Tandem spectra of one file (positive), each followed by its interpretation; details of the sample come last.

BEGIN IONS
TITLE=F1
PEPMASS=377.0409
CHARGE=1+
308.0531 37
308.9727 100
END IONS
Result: Reads as inorganic or metal-containing ion. A better scan would help confirm this. Observed at 9.1 min. Energy setting: 35.

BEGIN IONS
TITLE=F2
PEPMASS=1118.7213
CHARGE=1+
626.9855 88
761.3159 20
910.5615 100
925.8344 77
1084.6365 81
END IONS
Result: Tentative composition C60H96N9O11+. This ion alone may not settle the call. Much of the strong signal is not assigned to this ion. Observed at 8.6 min. Energy setting: 35.

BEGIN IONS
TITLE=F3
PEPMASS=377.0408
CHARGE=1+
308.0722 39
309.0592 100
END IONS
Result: Reads as inorganic or metal-containing ion. A better scan would help confirm this. Observed at 8.8 min. Energy setting: 35.

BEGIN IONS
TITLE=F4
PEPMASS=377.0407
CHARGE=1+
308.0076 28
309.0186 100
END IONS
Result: Reads as inorganic or metal-containing ion. A better scan would help confirm this. Observed at 8.9 min. Energy setting: 35.

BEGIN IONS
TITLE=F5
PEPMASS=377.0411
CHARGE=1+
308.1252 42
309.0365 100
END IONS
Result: Reads as inorganic or metal-containing ion. A better scan would help confirm this. Observed at 9.0 min. Energy setting: 35.

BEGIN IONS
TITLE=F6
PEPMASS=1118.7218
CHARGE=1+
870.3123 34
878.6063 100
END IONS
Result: Tentative composition C60H96N9O11+. This ion alone may not settle the call. Observed at 8.7 min. Energy setting: 35.

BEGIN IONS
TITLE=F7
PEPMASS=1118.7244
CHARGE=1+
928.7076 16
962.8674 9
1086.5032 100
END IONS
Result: Tentative composition C60H96N9O11+. This ion alone may not settle the call. Much of the strong signal is not assigned to this ion. Observed at 9.1 min. Energy setting: 35.

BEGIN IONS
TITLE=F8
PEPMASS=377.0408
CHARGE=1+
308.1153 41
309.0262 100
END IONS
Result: Reads as inorganic or metal-containing ion. A better scan would help confirm this. Observed at 9.1 min. Energy setting: 35.

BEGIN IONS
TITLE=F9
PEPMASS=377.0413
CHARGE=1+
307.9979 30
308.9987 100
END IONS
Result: Reads as inorganic or metal-containing ion. A better scan would help confirm this. Observed at 8.3 min. Energy setting: 35.

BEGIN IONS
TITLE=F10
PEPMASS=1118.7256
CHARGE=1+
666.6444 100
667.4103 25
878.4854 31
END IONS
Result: Tentative composition C60H96N9O11+. This ion alone may not settle the call. Observed at 8.9 min. Energy setting: 35.

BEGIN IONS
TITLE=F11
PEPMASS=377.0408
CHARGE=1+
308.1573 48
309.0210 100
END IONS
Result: Reads as inorganic or metal-containing ion. A better scan would help confirm this. Observed at 8.4 min. Energy setting: 35.

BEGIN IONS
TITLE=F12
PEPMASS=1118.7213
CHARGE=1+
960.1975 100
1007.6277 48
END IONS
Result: Tentative composition C60H96N9O11+. This ion alone may not settle the call. Much of the strong signal is not assigned to this ion. Observed at 8.3 min. Energy setting: 35.

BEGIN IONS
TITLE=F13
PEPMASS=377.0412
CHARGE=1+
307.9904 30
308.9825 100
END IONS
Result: Reads as inorganic or metal-containing ion. A better scan would help confirm this. Observed at 8.9 min. Energy setting: 35.

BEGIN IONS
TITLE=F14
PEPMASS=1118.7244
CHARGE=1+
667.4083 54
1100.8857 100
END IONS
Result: Tentative composition C60H96N9O11+. This ion alone may not settle the call. Much of the strong signal is not assigned to this ion. Observed at 8.4 min. Energy setting: 35.

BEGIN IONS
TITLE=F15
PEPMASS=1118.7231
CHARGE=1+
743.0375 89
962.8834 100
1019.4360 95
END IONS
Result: Tentative composition C60H96N9O11+. This ion alone may not settle the call. Much of the strong signal is not assigned to this ion. Observed at 8.8 min. Energy setting: 35.

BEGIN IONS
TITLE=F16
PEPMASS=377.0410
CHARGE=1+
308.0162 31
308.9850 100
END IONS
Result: Reads as inorganic or metal-containing ion. A better scan would help confirm this. Observed at 8.4 min. Energy setting: 35.

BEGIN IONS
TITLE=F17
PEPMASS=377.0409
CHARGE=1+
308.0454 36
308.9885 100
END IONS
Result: Reads as inorganic or metal-containing ion. A better scan would help confirm this. Observed at 9.0 min. Energy setting: 35.

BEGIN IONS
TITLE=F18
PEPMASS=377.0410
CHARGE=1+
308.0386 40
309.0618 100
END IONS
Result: Reads as inorganic or metal-containing ion. A better scan would help confirm this. Observed at 8.9 min. Energy setting: 35.

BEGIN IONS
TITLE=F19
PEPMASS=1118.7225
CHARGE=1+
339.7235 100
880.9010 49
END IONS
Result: Tentative composition C60H96N9O11+. This ion alone may not settle the call. Much of the strong signal is not assigned to this ion. Observed at 9.1 min. Energy setting: 35.

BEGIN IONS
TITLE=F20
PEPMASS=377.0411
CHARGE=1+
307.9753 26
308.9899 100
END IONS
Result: Reads as inorganic or metal-containing ion. A better scan would help confirm this. Observed at 9.1 min. Energy setting: 35.

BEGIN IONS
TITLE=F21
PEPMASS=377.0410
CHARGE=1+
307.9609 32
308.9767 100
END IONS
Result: Reads as inorganic or metal-containing ion. A better scan would help confirm this. Observed at 9.0 min. Energy setting: 35.

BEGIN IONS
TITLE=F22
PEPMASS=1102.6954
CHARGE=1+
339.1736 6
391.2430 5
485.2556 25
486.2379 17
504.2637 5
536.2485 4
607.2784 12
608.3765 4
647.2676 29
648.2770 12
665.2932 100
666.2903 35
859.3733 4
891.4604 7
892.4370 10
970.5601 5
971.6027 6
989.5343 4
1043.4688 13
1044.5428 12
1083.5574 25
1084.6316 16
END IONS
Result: Tentatively Aureobasidin A, CCC(C)C1NC(=O)C2CCCN2C(=O)C(Cc2ccccc2)N(C)C(=O)C(Cc2ccccc2)NC(=O)C(C(C)C)N(C)C(=O)C(C(C)CC)OC(=O)C(C(C)(C)O)N(C)C(=O)C(CC(C)C)NC(=O)C(C(C)C)N(C)C1=O or a related isomer (C60H92N8O11, [M+H]+). The selected precursor is its M+1 isotope peak. Observed at 8.3 min. Energy setting: 35.

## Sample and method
Study organism: Brassica oleracea var. capitata
Acquired on: LTQ-FT (Thermo Fisher Scientific)
Sample: tissue: leaf; cultivar: Hatukoi; organism: Brassica oleracea var. capitata
Dataset: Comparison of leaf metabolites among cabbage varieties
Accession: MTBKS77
